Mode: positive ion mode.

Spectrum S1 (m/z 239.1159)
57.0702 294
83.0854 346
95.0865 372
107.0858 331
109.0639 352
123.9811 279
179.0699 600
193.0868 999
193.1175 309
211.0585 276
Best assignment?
Low-mass fragments fit 107.0858 C8H11+, 95.0865 C7H11+, 83.0854 C6H11+, 57.0702 C4H9+. No confident formula. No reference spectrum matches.

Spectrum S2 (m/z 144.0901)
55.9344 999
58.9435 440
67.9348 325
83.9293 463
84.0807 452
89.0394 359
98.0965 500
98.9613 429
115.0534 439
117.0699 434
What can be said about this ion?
Low-mass fragments fit 98.0965 C6H12N+, 84.0807 C5H10N+. No confident formula. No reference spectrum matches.

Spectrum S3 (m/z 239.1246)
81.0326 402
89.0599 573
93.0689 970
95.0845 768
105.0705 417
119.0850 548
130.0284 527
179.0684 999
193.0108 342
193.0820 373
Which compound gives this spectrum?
Losses from the precursor: C2H6O to 193.0820. Low-mass fragments fit 89.0599 C4H9O2+. No confident formula. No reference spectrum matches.

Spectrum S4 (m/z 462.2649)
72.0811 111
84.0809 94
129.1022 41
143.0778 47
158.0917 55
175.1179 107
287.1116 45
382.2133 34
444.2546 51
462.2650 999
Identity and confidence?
Losses from the precursor: H2O to 444.2546. Low-mass fragments fit 158.0917 C6H12N3O2+, 84.0809 C5H10N+, 72.0811 C4H10N+. No confident formula. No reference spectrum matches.

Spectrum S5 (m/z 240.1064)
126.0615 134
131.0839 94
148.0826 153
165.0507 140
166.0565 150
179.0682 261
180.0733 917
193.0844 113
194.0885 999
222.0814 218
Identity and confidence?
No confident formula. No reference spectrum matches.

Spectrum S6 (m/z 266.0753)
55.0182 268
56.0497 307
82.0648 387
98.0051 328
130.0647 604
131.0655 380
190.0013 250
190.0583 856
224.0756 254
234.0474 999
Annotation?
Losses from the precursor: CH4O to 234.0474. Low-mass fragments fit 82.0648 C5H8N+, 56.0497 C3H6N+, 55.0182 C3H3O+. Tentative formulas, best first: C9H11F3N3O3+ 0.16. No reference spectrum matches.

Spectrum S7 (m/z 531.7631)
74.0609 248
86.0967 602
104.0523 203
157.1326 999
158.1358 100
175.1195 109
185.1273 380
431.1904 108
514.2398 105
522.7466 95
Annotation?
Low-mass fragments fit 86.0967 C5H12N+, 74.0609 C3H8NO+. No confident formula. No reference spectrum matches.

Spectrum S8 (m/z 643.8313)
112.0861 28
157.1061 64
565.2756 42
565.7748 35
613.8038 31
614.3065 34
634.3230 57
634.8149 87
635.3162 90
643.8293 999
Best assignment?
No confident formula. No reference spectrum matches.

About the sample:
Sample origin: Homo sapiens
MS platform: 6545 Q-TOF LC/MS
Data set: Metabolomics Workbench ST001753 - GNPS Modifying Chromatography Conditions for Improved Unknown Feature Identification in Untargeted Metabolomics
Keywords: GNPS
MassIVE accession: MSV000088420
